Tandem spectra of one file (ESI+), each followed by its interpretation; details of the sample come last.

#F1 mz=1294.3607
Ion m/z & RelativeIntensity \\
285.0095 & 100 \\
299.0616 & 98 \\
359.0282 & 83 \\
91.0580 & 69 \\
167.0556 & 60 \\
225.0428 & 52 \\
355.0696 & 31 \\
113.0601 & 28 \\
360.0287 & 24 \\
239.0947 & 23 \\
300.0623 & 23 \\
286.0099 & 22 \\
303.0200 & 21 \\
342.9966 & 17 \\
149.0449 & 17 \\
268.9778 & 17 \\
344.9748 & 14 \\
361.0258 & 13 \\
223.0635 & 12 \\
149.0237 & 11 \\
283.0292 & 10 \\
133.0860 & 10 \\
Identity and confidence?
Likely siloxane background ion. Confidence 0.95. RT 3722 s.

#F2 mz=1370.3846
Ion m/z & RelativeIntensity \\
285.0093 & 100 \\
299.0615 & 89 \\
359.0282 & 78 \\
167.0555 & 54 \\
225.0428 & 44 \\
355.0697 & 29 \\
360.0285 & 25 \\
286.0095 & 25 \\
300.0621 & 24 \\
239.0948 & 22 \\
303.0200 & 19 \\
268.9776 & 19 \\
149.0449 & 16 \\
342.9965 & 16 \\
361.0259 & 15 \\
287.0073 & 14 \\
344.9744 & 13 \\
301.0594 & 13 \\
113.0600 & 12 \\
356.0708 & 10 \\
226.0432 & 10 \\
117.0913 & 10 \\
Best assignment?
Likely siloxane background ion. Confidence 0.95. RT 3721 s.

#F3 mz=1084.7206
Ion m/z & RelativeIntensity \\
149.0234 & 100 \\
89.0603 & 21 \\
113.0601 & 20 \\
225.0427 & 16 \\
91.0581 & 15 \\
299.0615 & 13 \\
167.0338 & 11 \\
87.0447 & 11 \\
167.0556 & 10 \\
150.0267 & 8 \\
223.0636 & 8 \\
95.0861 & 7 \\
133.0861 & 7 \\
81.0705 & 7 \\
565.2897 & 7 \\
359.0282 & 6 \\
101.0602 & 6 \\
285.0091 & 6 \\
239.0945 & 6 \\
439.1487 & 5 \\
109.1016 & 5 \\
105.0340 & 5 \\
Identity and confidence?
By mass alone: 89.0603 C4H9O2+, 87.0447 C4H7O2+, 81.0705 C6H9+. Commonly read as 89.0603 (polyethylene glycol unit), though other structures fit. No formula scored well. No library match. RT 3721 s.

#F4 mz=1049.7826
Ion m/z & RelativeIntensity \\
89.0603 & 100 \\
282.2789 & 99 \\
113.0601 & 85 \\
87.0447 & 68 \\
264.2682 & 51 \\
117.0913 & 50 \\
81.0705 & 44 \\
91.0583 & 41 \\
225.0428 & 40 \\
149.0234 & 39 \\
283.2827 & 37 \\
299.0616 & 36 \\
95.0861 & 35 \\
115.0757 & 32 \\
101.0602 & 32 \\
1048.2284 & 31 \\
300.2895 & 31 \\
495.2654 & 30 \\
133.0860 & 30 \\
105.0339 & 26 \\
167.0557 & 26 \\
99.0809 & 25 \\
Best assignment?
By mass alone: 89.0603 C4H9O2+, 87.0447 C4H7O2+, 81.0705 C6H9+. Commonly read as 89.0603 (polyethylene glycol unit), though other structures fit. No formula scored well. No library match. RT 3725 s.

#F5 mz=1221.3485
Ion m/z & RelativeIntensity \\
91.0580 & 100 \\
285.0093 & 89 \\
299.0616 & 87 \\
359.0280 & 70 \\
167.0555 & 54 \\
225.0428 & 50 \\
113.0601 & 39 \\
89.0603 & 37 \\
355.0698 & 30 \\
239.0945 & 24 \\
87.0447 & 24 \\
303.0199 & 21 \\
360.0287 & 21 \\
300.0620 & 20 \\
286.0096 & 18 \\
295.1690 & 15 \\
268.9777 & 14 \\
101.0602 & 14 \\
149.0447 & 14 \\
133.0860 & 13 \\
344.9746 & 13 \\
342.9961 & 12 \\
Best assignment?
Likely siloxane background ion. Confidence 0.95. RT 3723 s.

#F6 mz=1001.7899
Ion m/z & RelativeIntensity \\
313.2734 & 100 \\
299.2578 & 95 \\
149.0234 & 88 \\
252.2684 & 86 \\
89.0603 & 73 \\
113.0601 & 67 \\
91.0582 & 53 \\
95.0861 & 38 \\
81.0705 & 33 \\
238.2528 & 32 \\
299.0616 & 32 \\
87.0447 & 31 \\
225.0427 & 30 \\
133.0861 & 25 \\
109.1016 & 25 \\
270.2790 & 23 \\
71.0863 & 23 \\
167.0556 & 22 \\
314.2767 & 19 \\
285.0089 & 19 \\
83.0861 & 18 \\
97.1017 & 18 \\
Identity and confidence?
By mass alone: 97.1017 C7H13+, 89.0603 C4H9O2+, 87.0447 C4H7O2+, 83.0861 C6H11+, 81.0705 C6H9+, 71.0863 C5H11+. Commonly read as 89.0603 (polyethylene glycol unit), though other structures fit. No formula scored well. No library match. RT 3724 s.

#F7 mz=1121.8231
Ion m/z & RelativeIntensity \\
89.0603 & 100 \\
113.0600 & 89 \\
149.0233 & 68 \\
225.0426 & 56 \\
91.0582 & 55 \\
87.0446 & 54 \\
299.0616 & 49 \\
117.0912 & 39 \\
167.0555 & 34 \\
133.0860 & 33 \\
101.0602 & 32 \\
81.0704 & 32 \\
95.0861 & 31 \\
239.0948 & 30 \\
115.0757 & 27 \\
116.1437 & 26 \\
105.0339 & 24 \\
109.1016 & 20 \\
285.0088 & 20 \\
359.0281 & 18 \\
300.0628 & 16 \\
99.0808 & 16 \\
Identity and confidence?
By mass alone: 116.1437 C7H18N+, 89.0603 C4H9O2+, 87.0446 C4H7O2+. Commonly read as 89.0603 (polyethylene glycol unit), though other structures fit. No formula scored well. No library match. RT 3725 s.

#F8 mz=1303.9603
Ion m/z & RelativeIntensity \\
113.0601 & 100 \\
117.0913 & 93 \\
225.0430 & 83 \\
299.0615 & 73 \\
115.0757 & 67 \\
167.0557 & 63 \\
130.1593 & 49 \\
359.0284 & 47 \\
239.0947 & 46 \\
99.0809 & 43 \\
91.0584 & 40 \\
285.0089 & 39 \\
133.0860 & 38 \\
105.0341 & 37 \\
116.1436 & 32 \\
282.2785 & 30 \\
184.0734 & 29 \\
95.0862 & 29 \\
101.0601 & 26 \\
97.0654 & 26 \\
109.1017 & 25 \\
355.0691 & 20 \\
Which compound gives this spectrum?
By mass alone: 130.1593 C8H20N+, 116.1436 C7H18N+, 95.0862 C7H11+. No formula scored well. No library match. RT 3727 s.

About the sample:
Organism: Theonella swinhoei
MS platform: Q Exactive
Strain: yellow chemotype
Study: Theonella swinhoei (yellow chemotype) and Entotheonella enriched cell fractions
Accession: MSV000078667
